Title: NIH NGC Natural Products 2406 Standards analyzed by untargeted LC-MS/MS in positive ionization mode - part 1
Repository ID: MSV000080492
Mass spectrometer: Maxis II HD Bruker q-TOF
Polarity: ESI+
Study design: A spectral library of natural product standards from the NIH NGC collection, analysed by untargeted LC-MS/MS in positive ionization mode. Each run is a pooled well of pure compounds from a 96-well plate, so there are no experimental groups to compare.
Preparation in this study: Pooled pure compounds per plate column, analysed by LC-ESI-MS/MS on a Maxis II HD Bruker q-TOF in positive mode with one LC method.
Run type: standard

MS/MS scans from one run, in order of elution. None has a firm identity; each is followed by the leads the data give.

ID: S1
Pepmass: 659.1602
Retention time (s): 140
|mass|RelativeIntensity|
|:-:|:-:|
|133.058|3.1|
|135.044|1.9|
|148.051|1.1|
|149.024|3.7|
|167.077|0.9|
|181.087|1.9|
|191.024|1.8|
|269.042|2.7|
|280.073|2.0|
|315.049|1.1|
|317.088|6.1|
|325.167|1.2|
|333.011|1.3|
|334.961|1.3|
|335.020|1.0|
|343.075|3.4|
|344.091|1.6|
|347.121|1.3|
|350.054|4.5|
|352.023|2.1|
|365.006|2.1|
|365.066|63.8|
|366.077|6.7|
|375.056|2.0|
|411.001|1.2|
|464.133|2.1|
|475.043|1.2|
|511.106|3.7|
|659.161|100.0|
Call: Likely COc1c(OC2OC(COC3OCC(O)(CO)C3O)C(O)C(O)C2O)cc2occ(-c3ccc4c(c3)OCO4)c(=O)c2c1OC or a close isomer (C29H32O16, [M+Na]+).
Chance of each structure for C29H32O16 [M+Na]+: 82% COc1c(OC2OC(COC3OCC(O)(CO)C3O)C(O)C(O)C2O)cc2occ(-c3ccc4c(c3)OCO4)c(=O)c2c1OC | 4% COc1cc2c(=O)c(-c3cc4c(cc3OC)OCO4)coc2cc1OC1OC(COC2OCC(O)(CO)C2O)C(O)C(O)C1O | 14% none of these
Peak formulas, by exact mass: m/z 149.024 C8H5O3+ | m/z 659.161 precursor

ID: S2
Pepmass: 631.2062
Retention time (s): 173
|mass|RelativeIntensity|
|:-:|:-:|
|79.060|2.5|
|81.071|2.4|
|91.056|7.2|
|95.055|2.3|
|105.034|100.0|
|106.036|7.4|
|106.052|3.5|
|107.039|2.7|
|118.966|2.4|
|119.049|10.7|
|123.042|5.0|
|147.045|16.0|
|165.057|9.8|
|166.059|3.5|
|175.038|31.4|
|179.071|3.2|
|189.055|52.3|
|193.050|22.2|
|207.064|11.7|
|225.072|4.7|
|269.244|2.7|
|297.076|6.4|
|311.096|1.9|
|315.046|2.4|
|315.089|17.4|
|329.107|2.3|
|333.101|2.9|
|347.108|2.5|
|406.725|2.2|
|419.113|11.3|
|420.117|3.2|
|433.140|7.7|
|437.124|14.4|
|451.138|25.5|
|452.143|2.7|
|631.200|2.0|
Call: Tentative composition C31H35O14+.
Chance of each structure for C31H34O14 [M+H]+: 20% COC(=O)C1=COC(OC2OC(CO)C(O)C(O)C2O)C2C(CO)C(OC(=O)c3ccccc3)C(OC(=O)c3ccccc3)C12 | 80% none of these
Peak formulas, by exact mass: m/z 91.056 C7H7+ | m/z 105.034 C7H5O+ | m/z 119.049 C8H7O+ | m/z 147.045 C9H7O2+ | m/z 175.038 C10H7O3+ | m/z 189.055 C11H9O3+ | m/z 193.050 C10H9O4+ | m/z 207.064 C11H11O4+ | m/z 297.076 C17H13O5+ | m/z 419.113 C24H19O7+ | m/z 433.140 C29H21O4+ (loss of C2H14O10) | m/z 451.138 C25H23O8+ (loss of C6H12O6) | m/z 631.200 precursor

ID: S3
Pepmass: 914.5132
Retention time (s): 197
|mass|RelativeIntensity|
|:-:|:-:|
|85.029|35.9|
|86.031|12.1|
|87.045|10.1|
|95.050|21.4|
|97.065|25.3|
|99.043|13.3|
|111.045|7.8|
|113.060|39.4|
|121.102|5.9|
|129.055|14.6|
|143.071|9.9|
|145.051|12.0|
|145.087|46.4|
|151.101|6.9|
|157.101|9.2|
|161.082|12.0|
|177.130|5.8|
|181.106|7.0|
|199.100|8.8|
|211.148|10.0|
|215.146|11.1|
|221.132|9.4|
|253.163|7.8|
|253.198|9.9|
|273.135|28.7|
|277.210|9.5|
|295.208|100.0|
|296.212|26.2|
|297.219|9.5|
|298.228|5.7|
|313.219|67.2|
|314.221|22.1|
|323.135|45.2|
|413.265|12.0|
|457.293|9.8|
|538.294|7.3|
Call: C46H76NO17+; most likely C46H72O17 as [M+NH4]+. No structure assigned. Likely class: Steroids and steroid derivatives.
Chance of each structure for C46H72O17 [M+NH4]+: 13% CC=C(C)C(=O)OC1CC2C(CC=C3CC(OC4CC(OC)C(OC5OC(C)C(OC6OC(CO)C(O)C(O)C6O)C(OC)C5O)C(C)O4)CCC32C)C2(O)CCC(C(C)=O)C12C (in silico) | 4% CC=C(C)C(=O)OC1C(C)OC(OC2C(C)OC(OC3CCC4(C)C(=C(C=O)C5C4CCC4(C)C(C(C)OC6OC(CO)C(O)C(O)C6O)CCC54O)C3)CC2OC)C(O)C1OC | 83% none of these
Peak formulas, by exact mass: m/z 85.029 C4H5O2+ | m/z 87.045 C4H7O2+ | m/z 95.050 C6H7O+ | m/z 97.065 C6H9O+ | m/z 99.043 C5H7O2+ | m/z 111.045 C6H7O2+ | m/z 113.060 C6H9O2+ | m/z 121.102 C9H13+ | m/z 129.055 C6H9O3+ | m/z 143.071 C7H11O3+ | m/z 145.051 C6H9O4+ | m/z 145.087 C7H13O3+ | m/z 157.101 C12H13+ | m/z 161.082 C7H13O4+ | m/z 181.106 C7H17O5+ | m/z 211.148 C16H19+ | m/z 215.146 C15H19O+ | m/z 221.132 C17H17+ | m/z 253.163 C11H25O6+ | m/z 253.198 C19H25+ | m/z 273.135 C13H21O6+ | m/z 295.208 C21H27O+ | m/z 313.219 C21H29O2+ | m/z 323.135 C13H23O9+ | m/z 413.265 C26H37O4+

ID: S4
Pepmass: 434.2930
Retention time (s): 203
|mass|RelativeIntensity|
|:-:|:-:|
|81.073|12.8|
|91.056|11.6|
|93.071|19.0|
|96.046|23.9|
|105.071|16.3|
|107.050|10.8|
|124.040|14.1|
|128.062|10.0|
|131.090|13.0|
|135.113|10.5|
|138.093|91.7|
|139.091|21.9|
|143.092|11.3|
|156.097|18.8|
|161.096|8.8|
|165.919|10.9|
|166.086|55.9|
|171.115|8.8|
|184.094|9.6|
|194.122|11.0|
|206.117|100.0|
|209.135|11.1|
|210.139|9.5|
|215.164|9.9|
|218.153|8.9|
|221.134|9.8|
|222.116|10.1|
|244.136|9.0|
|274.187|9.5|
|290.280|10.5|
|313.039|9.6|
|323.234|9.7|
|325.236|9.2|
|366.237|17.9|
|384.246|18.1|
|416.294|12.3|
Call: Tentative composition C25H40NO5+.
Chance of each structure for C25H39NO5 [M+H]+: 22% Flavichalasine F, COC1CC(=O)C23C(=O)NC(CC(C)C)C2C(C)C(C)=CC3C=C(C)CCC(O)C1O | 6% aspochalasin K, COC1C(O)CCC(C)=CC2C=C(C)C(C)C3C(CC(C)C)NC(=O)C23C(=O)CC1O | 72% none of these
Peak formulas, by exact mass: m/z 93.071 C7H9+ | m/z 96.046 C5H6NO+ | m/z 105.071 C8H9+ | m/z 107.050 C7H7O+ | m/z 124.040 C6H6NO2+ | m/z 138.093 C8H12NO+ | m/z 161.096 C11H13O+ | m/z 166.086 C9H12NO2+ | m/z 171.115 C13H15+ | m/z 206.117 C12H16NO2+ | m/z 215.164 C12H23O3+ | m/z 218.153 C14H20NO+ | m/z 221.134 C17H17+ | m/z 244.136 C15H18NO2+ (loss of C10H22O3) | m/z 323.234 C23H31O+ (loss of C2H9NO4) | m/z 325.236 C19H33O4+ (loss of C6H7NO)

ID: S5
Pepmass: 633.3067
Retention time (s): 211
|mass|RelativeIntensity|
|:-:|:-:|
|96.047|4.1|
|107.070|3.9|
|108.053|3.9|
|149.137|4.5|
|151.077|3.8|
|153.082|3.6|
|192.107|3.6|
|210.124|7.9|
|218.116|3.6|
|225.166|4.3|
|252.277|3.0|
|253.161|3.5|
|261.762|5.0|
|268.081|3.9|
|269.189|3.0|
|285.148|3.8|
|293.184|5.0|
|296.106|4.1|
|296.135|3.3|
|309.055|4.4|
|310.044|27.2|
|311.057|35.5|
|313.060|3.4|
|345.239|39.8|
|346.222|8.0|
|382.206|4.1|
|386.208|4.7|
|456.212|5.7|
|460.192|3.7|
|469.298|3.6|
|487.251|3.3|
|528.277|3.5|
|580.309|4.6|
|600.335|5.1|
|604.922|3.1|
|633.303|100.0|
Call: C35H46NaO9+; most likely C35H46O9 as [M+Na]+. No structure assigned. This scan alone may not settle the call.
Chance of each structure for C35H46O9 [M+Na]+: 8% Asperphenalenone M, CC(=CCC1(O)C(=O)c2c(O)cc(C)c3c(O)c(C)c(O)c(c23)C1=O)CCC=C(C)CCC(O)C1(C)CCC(C(C)(C)O)O1 | 6% Asperphenalenone E, CC(=CCCC(C)=CCC1(O)C(=O)c2c(O)cc(C)c3c(O)c(C)c(O)c(c23)C1=O)CCC=C(CO)CCC(O)C(C)(C)O | 86% none of these
Peak formulas, by exact mass: m/z 107.070 C4H11O3+ | m/z 151.077 C9H11O2+ | m/z 225.166 C17H21+ | m/z 253.161 C18H21O+ | m/z 311.057 C17H11O6+ | m/z 487.251 C31H35O5+ (loss of C4H11NaO4) | m/z 633.303 precursor

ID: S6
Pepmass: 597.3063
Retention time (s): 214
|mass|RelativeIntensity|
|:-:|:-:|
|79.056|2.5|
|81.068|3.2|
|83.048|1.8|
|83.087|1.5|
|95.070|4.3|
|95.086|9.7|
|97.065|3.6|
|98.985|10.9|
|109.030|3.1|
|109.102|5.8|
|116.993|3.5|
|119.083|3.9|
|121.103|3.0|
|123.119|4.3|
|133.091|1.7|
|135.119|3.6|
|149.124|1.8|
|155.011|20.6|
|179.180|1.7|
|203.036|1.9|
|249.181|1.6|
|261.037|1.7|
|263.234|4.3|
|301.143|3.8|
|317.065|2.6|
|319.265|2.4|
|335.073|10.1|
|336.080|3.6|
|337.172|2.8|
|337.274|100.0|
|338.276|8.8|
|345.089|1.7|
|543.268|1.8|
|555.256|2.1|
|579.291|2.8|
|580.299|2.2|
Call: A weak lead: LPI 18:2, C27H49O12P, [M+H]+.
Peak formulas, by exact mass: m/z 95.086 C7H11+ | m/z 98.985 H4O4P+ | m/z 109.102 C8H13+ | m/z 123.119 C9H15+ | m/z 155.011 C3H8O5P+ | m/z 335.073 C9H20O11P+ | m/z 337.274 C21H37O3+

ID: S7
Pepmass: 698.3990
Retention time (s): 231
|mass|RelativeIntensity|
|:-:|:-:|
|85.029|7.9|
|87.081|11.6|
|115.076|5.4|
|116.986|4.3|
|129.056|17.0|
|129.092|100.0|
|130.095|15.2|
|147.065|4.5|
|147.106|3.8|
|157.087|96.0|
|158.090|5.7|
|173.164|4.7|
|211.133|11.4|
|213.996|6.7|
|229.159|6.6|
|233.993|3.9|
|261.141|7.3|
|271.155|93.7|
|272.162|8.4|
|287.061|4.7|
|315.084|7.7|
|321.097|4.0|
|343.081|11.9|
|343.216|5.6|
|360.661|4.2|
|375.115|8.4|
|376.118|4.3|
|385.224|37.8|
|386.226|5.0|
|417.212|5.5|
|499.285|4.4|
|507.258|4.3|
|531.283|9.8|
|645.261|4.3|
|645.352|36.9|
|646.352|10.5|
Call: Likely CCC(C)C(OC(C)=O)C(=O)OC(C(=O)OC(C(=O)OC(C(=O)OCC(O)C(O)C(O)C(O)CO)C(C)CC)C(C)CC)C(C)CC (C32H56O15, [M+NH4]+). Likely class: Peptidomimetics.
Chance of each structure for C32H56O15 [M+NH4]+: 72% CCC(C)C(OC(C)=O)C(=O)OC(C(=O)OC(C(=O)OC(C(=O)OCC(O)C(O)C(O)C(O)CO)C(C)CC)C(C)CC)C(C)CC | 28% none of these
Peak formulas, by exact mass: m/z 85.029 C4H5O2+ | m/z 87.081 C5H11O+ | m/z 115.076 C6H11O2+ | m/z 129.056 C6H9O3+ | m/z 129.092 C7H13O2+ | m/z 147.065 C6H11O4+ | m/z 157.087 C8H13O3+ | m/z 211.133 C12H19O3+ | m/z 229.159 C16H21O+ | m/z 271.155 C14H23O5+ | m/z 287.061 C8H15O11+ | m/z 343.081 C18H15O7+ | m/z 376.118 C22H18NO5+ | m/z 385.224 C20H33O7+ | m/z 417.212 C20H33O9+ | m/z 645.352 C32H53O13+ (loss of 2 H2O + NH3)

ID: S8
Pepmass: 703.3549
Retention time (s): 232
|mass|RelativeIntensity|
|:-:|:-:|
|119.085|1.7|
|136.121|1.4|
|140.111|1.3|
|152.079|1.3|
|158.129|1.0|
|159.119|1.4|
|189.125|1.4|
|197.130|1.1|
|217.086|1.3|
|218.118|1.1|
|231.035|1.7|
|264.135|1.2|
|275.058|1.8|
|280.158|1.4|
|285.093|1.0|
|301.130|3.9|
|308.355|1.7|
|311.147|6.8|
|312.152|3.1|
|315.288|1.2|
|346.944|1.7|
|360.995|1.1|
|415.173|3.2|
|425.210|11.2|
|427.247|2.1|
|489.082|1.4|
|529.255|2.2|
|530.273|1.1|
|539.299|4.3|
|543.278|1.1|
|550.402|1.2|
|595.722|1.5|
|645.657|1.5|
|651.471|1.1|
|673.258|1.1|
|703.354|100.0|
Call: Likely CCC(C)C(OC(C)=O)C(=O)OC(C(=O)OC(C(=O)OC(C(=O)OCC(O)C(O)C(O)C(O)CO)C(C)CC)C(C)CC)C(C)CC or a close isomer (C32H56O15, [M+Na]+). This scan alone may not settle the call.
Chance of each structure for C32H56O15 [M+Na]+: 30% CCC(C)C(OC(C)=O)C(=O)OC(C(=O)OC(C(=O)OC(C(=O)OCC(O)C(O)C(O)C(O)CO)C(C)CC)C(C)CC)C(C)CC | 70% none of these
Peak formulas, by exact mass: m/z 119.085 C9H11+ | m/z 189.125 C11H18NaO+ | m/z 217.086 C13H13O3+ | m/z 231.035 C5H11O10+ | m/z 301.130 C14H21O7+ | m/z 315.288 C19H39O3+ | m/z 425.210 C20H34NaO8+ | m/z 529.255 C22H41O14+ (loss of C10H15NaO) | m/z 703.354 precursor
